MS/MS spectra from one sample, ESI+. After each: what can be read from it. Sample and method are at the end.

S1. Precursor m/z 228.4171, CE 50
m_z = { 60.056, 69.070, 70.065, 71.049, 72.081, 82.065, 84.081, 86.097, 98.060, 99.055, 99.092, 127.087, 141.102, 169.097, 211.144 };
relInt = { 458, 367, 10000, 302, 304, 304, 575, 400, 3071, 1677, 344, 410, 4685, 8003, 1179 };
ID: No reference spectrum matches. No formula scored well. The spectrum may be mixed. tR 6.9 min.

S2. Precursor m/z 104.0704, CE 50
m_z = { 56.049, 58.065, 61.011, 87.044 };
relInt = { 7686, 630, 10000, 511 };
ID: Ion C4H10NO2+, likely [M+H]+ of C4H9NO2; structure open. Some main peaks are unassigned, so the spectrum may be mixed. tR 6.9 min.

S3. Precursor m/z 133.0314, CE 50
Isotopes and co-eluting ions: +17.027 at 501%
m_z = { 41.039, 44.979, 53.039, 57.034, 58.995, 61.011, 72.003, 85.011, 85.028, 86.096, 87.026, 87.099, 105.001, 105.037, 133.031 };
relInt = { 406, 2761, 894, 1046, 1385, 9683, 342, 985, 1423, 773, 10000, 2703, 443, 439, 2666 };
ion = ["C3H5+ (C2H4O2S lost)", "CHS+ (C4H8O2 lost)", "C4H5+ (CH4O2S lost)", "C3H5O+ (C2H4OS lost)", "C2H3S+ (C3H6O2 lost)", "C2H5S+ (C3H4O2 lost)", "", "C4H5S+ (CH4O2 lost)", "C4H5O2+ (CH4S lost)", "", "C4H7S+ (CH2O2 lost)", "", "C3H5O2S+ (C2H4 lost)", "C4H9OS+ (CO lost)", "precursor"]
ID: Ion C5H9O2S+, likely [M+H]+ of C5H8O2S; structure open. tR 6.9 min.
Structure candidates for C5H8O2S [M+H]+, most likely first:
3-methylsulfanyloxolan-2-one, CSC1CCOC1=O: 0.19
other: 0.81

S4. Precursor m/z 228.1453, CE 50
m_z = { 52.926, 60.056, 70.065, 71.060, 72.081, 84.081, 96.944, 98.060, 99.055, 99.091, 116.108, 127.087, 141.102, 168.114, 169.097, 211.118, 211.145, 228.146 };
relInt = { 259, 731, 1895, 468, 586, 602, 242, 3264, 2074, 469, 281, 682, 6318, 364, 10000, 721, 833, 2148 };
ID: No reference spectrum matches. No formula scored well. Fragments with one fitting formula: 169.097 C8H13N2O2+, 141.102 C7H13N2O+, 127.087 C6H11N2O+, 99.055 C4H7N2O+, 84.081 C5H10N+, 72.081 C4H10N+, 70.065 C4H8N+. Often a marker: 70.065 (proline immonium); isomers are possible. The spectrum may be mixed. tR 6.9 min.

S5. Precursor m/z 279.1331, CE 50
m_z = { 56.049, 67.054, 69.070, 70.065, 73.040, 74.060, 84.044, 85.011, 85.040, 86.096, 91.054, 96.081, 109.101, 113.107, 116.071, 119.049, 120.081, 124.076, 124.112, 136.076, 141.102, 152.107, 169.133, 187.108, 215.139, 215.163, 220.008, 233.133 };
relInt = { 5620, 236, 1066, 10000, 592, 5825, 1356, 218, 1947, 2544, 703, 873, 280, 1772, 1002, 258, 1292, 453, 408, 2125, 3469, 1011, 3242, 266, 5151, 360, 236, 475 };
ion = ["C3H6N+", "", "C5H9+", "C4H8N+", "C2H5N2O+", "C3H8NO+", "C4H6NO+ (C10H13NO3 lost)", "", "C3H5N2O+ (C11H14O3 lost)", "C5H12N+ (C9H7NO4 lost)", "C7H7+ (C7H12N2O4 lost)", "C6H10N+ (C8H9NO4 lost)", "", "C6H13N2+ (C8H6O4 lost)", "C5H10NO2+ (C9H9NO2 lost)", "", "C8H10N+ (C6H9NO4 lost)", "C7H10NO+ (C7H9NO3 lost)", "C8H14N+ (C6H5NO4 lost)", "C8H10NO+ (C6H9NO3 lost)", "C7H13N2O+ (C7H6O3 lost)", "C9H14NO+ (C5H5NO3 lost)", "", "", "", "", "", ""]
ID: Tentative composition C14H19N2O4+. Class: Carboxylic acids and derivatives. The spectrum may be mixed. tR 6.9 min.

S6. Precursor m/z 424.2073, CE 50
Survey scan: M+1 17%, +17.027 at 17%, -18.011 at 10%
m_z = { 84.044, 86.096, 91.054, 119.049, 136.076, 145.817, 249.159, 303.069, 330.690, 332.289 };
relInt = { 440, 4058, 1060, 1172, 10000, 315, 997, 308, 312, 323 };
ion = ["C4H6NO+", "C5H12N+", "C7H7+", "C8H7O+", "C8H10NO+", "", "C14H21N2O2+ (C6H9NO5 lost)", "", "", ""]
ID: [M+H]+ of C20H29N3O7; a weak lead is Tyr-Ile-Glu, CCC(C)C(NC(=O)C(N)Cc1ccc(O)cc1)C(=O)NC(CCC(=O)O)C(=O)O or something close to it. Class: Polypeptides. tR 6.9 min.
Structure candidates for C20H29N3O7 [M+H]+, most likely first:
Tyr-Leu-Glu, CC(C)CC(NC(=O)C(N)Cc1ccc(O)cc1)C(=O)NC(CCC(=O)O)C(=O)O: 0.30
Tyr-Ile-Glu, CCC(C)C(NC(=O)C(N)Cc1ccc(O)cc1)C(=O)NC(CCC(=O)O)C(=O)O: 0.05
Tyr-Glu-Leu, CC(C)CC(NC(=O)C(CCC(=O)O)NC(=O)C(N)Cc1ccc(O)cc1)C(=O)O: 0.03
other: 0.62

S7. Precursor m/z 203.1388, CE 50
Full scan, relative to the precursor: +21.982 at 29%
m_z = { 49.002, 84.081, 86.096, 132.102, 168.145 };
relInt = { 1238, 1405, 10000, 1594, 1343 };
ion = ["", "C5H10N+ (C4H9NO3 lost)", "C5H12N+ (C4H7NO3 lost)", "C6H14NO2+ (C3H5NO lost)", ""]
ID: Ion C9H19N2O3+, likely [M+H]+ of C9H18N2O3; structure open. Class: Carboxylic acids and derivatives. tR 7.0 min.
Structure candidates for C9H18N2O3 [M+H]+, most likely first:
Ala-Leu, CC(C)CC(NC(=O)C(C)N)C(=O)O: 0.37
Ala-Ile, CCC(C)C(NC(=O)C(C)N)C(=O)O: 0.22
Leu-ala, CC(C)CC(N)C(=O)NC(C)C(=O)O: 0.03
other: 0.38

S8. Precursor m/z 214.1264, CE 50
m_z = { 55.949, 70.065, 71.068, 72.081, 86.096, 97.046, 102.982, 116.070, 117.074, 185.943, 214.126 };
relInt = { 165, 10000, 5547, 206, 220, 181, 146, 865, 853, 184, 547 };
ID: [M+H]+ of C10H16N2O3; a weak lead is Pro-Pro, O=C(O)C1CCCN1C(=O)C1CCCN1 or something close to it. Class: Carboxylic acids and derivatives. What was isolated is the M+1 isotope of that ion. tR 7.0 min.

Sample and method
Source: Escherichia coli
Acquired on: Thermo Orbitrap Exploris 240
Strain: clinical isolate
Material: culture supernatant
Dose: 4x MIC
Time: 0 h
Project: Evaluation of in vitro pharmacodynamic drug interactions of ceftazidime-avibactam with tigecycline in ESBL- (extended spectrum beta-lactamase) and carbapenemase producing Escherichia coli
